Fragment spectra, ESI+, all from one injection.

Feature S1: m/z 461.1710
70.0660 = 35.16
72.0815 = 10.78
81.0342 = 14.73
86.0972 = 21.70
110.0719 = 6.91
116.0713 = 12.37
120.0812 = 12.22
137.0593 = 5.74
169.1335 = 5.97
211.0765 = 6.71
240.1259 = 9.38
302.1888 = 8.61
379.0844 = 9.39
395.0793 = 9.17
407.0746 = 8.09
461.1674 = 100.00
Low-mass fragments fit 120.0812 C8H10N+, 116.0713 C5H10NO2+, 110.0719 C5H8N3+, 86.0972 C5H12N+, 81.0342 C5H5O+, 72.0815 C4H10N+, 70.0660 C4H8N+. Possible markers: 120.0812 (phenylalanine immonium), 110.0719 (histidine immonium), 86.0972 (leucine or isoleucine immonium). Elutes at 9.2 min.

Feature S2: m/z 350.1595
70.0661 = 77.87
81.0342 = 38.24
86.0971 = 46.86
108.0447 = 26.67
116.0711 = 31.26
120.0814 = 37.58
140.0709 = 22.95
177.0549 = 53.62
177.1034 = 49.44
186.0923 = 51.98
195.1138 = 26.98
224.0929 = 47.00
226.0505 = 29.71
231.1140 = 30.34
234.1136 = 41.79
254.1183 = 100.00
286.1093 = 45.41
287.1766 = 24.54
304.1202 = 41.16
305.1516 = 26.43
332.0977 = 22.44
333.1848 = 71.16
Tentative composition C18H24NO6+. Elutes at 9.2 min.
Peaks: 70.0661 C4H8N+; 81.0342 C5H5O+; 86.0971 C5H12N+; 108.0447 C6H6NO+; 116.0711 C5H10NO2+; 120.0814 C8H10N+; 140.0709 C7H10NO2+; 177.0549 C10H9O3+; 186.0923 C12H12NO+; 224.0929 C11H14NO4+; 234.1136 C13H16NO3+; 254.1183 C16H16NO2+ loss of C2H8O4; 286.1093 C16H16NO4+ loss of C2H8O2; 304.1202 C16H18NO5+ loss of C2H6O
Ranked candidates for C18H23NO6 [M+H]+: CCOC(=O)C1C(=O)CC(C)(O)C(C(=O)OCC)C1c1cccnc1 (5%); Riddelliine, C=C1CC(=CC)C(=O)OC2CCN3CC=C(COC(=O)C1(O)CO)C23 (5%); other (90%)

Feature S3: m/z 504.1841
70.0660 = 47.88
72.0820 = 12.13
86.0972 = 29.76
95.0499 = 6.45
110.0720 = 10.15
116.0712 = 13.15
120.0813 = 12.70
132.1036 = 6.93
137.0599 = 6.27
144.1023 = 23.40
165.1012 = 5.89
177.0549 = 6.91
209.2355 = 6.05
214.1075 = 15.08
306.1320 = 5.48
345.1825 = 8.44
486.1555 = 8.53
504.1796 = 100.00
Low-mass fragments fit 144.1023 C7H14NO2+, 120.0813 C8H10N+, 116.0712 C5H10NO2+, 110.0720 C5H8N3+, 95.0499 C6H7O+, 86.0972 C5H12N+, 70.0660 C4H8N+. Possible markers: 120.0813 (phenylalanine immonium), 110.0720 (histidine immonium), 86.0972 (leucine or isoleucine immonium). Candidate ion formulas, none certain: C21H26N7O8+ 0.08. Elutes at 9.2 min.

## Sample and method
Source given for the study: cereal vinegar sediment (food)
MS platform: Q Exactive HF-X
Study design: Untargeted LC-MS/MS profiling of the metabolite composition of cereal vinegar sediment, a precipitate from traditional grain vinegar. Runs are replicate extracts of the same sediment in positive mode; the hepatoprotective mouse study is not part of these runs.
Sample: material: cereal vinegar sediment; extract: 80% methanol; method: positive mode, HSS T3, Q Exactive HF-X
Project: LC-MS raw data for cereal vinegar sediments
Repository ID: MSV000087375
